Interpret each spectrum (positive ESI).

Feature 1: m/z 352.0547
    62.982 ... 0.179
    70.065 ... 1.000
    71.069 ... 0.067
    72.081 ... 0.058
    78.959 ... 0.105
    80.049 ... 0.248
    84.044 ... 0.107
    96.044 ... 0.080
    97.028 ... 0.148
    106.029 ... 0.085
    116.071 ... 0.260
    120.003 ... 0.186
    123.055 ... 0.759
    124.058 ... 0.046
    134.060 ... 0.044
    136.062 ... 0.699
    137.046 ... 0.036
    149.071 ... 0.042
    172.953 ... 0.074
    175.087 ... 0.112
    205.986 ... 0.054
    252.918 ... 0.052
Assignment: Low-mass fragments fit 136.062 C5H6N5+, 123.055 C6H7N2O+, 116.071 C5H10NO2+, 97.028 C5H5O2+, 96.044 C5H6NO+, 84.044 C4H6NO+, 80.049 C5H6N+, 72.081 C4H10N+, 70.065 C4H8N+. Often a marker: 136.062 (protonated adenine), 70.065 (proline immonium); isomers are possible. Retention time: 9.6 min.

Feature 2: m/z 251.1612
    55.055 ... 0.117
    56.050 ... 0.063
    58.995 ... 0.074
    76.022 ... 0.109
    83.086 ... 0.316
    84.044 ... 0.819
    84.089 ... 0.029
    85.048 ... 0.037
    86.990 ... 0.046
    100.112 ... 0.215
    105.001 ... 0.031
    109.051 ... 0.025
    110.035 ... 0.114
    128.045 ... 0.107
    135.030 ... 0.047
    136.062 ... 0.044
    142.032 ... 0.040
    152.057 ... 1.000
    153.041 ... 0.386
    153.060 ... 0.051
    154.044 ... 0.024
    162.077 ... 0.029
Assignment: Low-mass fragments fit 110.035 C4H4N3O+, 100.112 C6H14N+, 83.086 C6H11+, 56.050 C3H6N+, 55.055 C4H7+. Retention time: 9.6 min.

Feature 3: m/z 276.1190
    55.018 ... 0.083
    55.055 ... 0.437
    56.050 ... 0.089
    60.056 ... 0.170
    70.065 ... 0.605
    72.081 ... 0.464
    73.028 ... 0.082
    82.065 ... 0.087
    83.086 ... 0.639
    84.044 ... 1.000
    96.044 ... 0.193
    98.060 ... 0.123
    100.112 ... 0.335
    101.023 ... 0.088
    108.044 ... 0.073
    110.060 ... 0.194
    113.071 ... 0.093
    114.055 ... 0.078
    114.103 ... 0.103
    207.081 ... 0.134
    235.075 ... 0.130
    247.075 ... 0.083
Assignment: Ranked ion formulas (unconfirmed): C10H18N3O6+, score 0.83. Top candidate: [M+H]+ of C10H17N3O6. Under C10H18N3O6+: assigned ions: 114.103 C5H12N3+, 114.055 C5H8NO2+, 113.071 C5H9N2O+, 110.060 C6H8NO+, 108.044 C6H6NO+, 101.023 C4H5O3+, 100.112 C6H14N+, 98.060 C5H8NO+, 96.044 C5H6NO+, 84.044 C4H6NO+, 83.086 C6H11+, 82.065 C5H8N+, 73.028 C3H5O2+, 72.081 C4H10N+, 70.065 C4H8N+, 56.050 C3H6N+, 55.055 C4H7+, 55.018 C3H3O+. Retention time: 9.7 min.

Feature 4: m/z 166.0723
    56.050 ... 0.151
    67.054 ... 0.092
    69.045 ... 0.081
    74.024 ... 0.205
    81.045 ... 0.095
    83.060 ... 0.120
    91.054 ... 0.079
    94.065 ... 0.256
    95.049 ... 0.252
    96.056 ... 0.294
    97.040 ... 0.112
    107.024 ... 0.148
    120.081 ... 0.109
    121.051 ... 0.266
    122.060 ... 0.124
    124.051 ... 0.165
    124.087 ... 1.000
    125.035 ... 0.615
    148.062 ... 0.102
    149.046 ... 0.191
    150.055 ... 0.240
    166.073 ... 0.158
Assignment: C6H8N5O+; most likely C6H7N5O as [M+H]+. No structure assigned. Retention time: 9.7 min.

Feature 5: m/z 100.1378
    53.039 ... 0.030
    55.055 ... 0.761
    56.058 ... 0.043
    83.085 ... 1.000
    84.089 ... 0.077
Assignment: Unassigned. Retention time: 9.7 min.

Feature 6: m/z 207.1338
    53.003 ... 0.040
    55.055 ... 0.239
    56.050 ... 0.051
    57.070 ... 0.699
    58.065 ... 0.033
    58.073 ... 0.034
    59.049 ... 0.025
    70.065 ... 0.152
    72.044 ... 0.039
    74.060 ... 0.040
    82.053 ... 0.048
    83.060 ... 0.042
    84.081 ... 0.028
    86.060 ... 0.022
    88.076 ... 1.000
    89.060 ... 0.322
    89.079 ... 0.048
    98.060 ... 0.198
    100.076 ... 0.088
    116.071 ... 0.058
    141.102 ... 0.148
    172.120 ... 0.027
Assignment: C8H19N2O4+; most likely C8H18N2O4 as [M+H]+. No structure assigned. Retention time: 9.7 min.
Peak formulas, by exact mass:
  53.003: C3HO+
  55.055: C4H7+
  56.050: C3H6N+
  57.070: C4H9+
  70.065: C4H8N+
  83.060: C4H7N2+
  88.076: C4H10NO+
  89.060: C4H9O2+
  98.060: C5H8NO+
  100.076: C5H10NO+
  116.071: C5H10NO2+ (loss of C3H9NO2)
  141.102: C7H13N2O+ (loss of CH6O3)
Chance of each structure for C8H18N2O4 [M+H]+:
  [O-][N+]1(CCO)CC[N+]([O-])(CCO)CC1 (in silico), p=0.13
  OCCN(C=CN(CO)CO)CCO (in silico), p=0.05
  not listed, p=0.82

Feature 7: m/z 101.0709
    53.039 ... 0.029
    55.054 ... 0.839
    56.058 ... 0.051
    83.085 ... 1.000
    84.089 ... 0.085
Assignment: C4H9N2O+; most likely C4H8N2O as [M+H]+. No structure assigned. Some main peaks are unassigned, so the spectrum may be mixed. Retention time: 9.7 min.

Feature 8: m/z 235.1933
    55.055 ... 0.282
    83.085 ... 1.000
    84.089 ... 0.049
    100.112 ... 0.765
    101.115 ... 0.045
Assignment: Low-mass fragments fit 100.112 C6H14N+. Retention time: 9.7 min.

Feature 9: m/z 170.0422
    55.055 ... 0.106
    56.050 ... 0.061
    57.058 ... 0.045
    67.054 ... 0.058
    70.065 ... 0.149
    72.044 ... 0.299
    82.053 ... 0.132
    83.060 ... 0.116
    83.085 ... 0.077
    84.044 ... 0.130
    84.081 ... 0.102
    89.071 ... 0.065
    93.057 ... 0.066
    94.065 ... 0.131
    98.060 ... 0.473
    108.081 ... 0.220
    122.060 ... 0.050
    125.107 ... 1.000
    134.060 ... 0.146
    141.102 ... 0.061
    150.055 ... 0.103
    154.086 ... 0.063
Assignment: Best ion formula, uncertain: C5H9NNaO4+. Another ion of the same compound would help confirm this. Some main peaks are unassigned, so the spectrum may be mixed. Retention time: 9.7 min.

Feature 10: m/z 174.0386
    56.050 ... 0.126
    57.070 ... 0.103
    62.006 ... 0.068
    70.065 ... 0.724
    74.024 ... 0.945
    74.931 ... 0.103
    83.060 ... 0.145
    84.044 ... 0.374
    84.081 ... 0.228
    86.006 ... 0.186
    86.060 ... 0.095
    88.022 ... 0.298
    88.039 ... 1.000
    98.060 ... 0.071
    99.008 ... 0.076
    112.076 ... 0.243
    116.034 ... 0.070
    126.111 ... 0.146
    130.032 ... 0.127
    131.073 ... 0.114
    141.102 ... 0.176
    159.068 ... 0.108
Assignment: Composition C5H5N5NaO+; not identified further. Another ion of the same compound would help confirm this. Some main peaks are unassigned, so the spectrum may be mixed. Retention time: 9.7 min.

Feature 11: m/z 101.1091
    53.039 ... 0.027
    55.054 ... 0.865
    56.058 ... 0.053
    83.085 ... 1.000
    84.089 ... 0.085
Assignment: Low-mass fragments fit 55.054 C4H7+. Retention time: 9.7 min.

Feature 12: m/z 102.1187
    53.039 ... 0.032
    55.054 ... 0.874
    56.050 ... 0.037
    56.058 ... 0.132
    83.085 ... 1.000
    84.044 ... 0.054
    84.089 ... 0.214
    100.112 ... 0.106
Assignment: Best ion formula, uncertain: C6H14N+. What was isolated is the M+2 isotope of that ion. Retention time: 9.8 min.

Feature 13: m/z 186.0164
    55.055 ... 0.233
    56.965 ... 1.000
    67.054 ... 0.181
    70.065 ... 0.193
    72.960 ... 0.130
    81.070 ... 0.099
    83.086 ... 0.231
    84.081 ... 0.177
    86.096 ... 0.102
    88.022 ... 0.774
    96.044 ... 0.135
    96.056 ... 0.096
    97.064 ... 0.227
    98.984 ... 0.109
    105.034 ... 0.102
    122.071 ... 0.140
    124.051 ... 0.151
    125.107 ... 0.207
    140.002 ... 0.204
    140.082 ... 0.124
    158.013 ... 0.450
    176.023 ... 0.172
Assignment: No annotation. Retention time: 9.8 min.

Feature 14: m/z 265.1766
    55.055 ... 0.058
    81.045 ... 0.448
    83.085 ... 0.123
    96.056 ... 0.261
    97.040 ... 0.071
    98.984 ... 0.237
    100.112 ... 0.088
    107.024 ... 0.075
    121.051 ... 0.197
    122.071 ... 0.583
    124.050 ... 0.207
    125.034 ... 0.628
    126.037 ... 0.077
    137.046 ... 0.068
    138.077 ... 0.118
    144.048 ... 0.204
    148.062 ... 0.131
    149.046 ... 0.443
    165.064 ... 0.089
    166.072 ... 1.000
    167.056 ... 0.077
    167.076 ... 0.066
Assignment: Low-mass fragments fit 166.072 C6H8N5O+, 149.046 C6H5N4O+, 148.062 C6H6N5+, 138.077 C5H8N5+, 137.046 C5H5N4O+, 124.050 C5H6N3O+, 122.071 C6H8N3+, 121.051 C5H5N4+, 100.112 C6H14N+, 96.056 C4H6N3+, 83.085 C6H11+, 55.055 C4H7+. Retention time: 9.8 min.

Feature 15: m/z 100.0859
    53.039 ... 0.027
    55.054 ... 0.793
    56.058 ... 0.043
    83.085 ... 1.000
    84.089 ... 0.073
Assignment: Low-mass fragments fit 55.054 C4H7+. Retention time: 9.8 min.

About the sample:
Species: Escherichia coli
Acquired on: Exactive (Thermo Scientific)
Study design: Untargeted LC-MS metabolomics of Escherichia coli treated with eight antibacterial compounds, with blinded analysis to infer modes of action. An untreated control was followed over 4 h to show metabolome drift over time.
Preparation in this study: Extraction with chloroform:methanol:water (1:3:1) for HILIC (ZIC-pHILIC) or 2:1 chloroform:methanol for lipids (C30 reverse phase); UltiMate 3000 RSLC coupled to Exactive Orbitrap.
Data set: MetaboLights MTBLS464 - GNPS Untargeted Metabolomics To Ascertain Antibiotic Modes of Action
Accession: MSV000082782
